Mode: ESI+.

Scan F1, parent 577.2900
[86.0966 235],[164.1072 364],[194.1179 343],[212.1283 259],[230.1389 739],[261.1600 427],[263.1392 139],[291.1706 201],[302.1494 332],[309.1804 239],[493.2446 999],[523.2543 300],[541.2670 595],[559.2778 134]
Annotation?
Neutral losses: H2O to 559.2778, 2 H2O to 541.2670. Small ions: 86.0966 C5H12N+. No formula scored well. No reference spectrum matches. Retention time: 2.6 min.

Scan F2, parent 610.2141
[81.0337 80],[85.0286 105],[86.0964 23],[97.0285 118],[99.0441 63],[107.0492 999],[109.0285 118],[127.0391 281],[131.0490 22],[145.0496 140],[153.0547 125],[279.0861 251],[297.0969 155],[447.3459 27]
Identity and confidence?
Fragments: 297.0969 C14H17O7+, 279.0861 C14H15O6+, 127.0391 C6H7O3+, 107.0492 C7H7O+. Tentative composition C28H36NO14+. Retention time: 2.7 min.

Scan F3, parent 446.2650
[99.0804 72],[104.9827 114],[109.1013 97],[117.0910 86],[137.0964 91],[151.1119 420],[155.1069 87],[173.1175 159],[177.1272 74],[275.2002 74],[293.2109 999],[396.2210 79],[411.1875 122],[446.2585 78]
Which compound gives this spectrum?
Peaks explained: 293.2109 C18H29O3+, 173.1175 C9H17O3+, 151.1119 C10H15O+. Tentative composition C24H36N3O5+. Retention time: 3.7 min.

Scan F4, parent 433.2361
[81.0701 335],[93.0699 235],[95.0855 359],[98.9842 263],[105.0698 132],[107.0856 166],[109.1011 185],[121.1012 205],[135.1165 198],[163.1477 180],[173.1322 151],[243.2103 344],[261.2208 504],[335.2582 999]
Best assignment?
Neutral losses: H3PO4 to 335.2582. Fragments: 335.2582 C21H35O3+, 261.2208 C18H29O+, 243.2103 C18H27+, 95.0855 C7H11+. C21H38O7P+; most likely C21H37O7P as [M+H]+. No structure assigned. Class: Glycerophospholipids. Retention time: 4.5 min.

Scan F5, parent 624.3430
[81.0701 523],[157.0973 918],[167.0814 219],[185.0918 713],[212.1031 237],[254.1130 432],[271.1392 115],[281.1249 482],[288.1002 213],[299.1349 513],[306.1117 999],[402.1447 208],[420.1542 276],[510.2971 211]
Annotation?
Small ions: 81.0701 C6H9+. No formula scored well. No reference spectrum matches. Retention time: 4.5 min.

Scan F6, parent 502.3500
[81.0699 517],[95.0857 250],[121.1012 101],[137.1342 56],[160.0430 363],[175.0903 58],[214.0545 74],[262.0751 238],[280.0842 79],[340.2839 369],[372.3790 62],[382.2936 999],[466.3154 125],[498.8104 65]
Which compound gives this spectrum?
Small ions: 121.1012 C9H13+, 95.0857 C7H11+, 81.0699 C6H9+. No formula scored well. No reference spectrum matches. Retention time: 4.8 min.

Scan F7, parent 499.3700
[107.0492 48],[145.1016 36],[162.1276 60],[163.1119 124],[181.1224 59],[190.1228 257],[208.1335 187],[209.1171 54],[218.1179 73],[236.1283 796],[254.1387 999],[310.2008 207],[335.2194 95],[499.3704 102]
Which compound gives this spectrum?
Fragment formulas: 254.1387 C13H20NO4+, 236.1283 C13H18NO3+. Tentative composition C27H51N2O6+. Retention time: 5.7 min.

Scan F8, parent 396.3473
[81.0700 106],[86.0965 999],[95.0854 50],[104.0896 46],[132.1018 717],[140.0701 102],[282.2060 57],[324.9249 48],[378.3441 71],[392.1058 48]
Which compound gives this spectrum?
Fragments: 140.0701 C7H10NO2+, 132.1018 C6H14NO2+, 86.0965 C5H12N+, 81.0700 C6H9+. Likely the lipid FA 18:1 amide of leucine (C24H45NO3, [M+H]+). Retention time: 5.8 min.

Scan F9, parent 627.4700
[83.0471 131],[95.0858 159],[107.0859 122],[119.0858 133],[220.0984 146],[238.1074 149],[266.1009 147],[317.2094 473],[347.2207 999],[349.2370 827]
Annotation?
Small ions: 119.0858 C9H11+, 107.0859 C8H11+, 95.0858 C7H11+. No formula scored well. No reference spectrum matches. Retention time: 6.0 min.

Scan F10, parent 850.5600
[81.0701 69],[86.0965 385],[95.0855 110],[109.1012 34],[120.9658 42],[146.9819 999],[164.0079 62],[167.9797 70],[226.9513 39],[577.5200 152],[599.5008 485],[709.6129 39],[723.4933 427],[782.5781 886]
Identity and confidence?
Small ions: 95.0855 C7H11+, 86.0965 C5H12N+, 81.0701 C6H9+. No formula scored well. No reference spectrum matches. Retention time: 7.7 min.

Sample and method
Source: Zea mays, Bacillus subtilis
Acquired on: Q-Exactive
Study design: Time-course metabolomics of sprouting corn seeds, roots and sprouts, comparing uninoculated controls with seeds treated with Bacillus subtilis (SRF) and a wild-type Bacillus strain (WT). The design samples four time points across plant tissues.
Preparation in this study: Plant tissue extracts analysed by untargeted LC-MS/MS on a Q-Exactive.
Material: seed
Time: time point T3
Data set: Corn Time Laps II
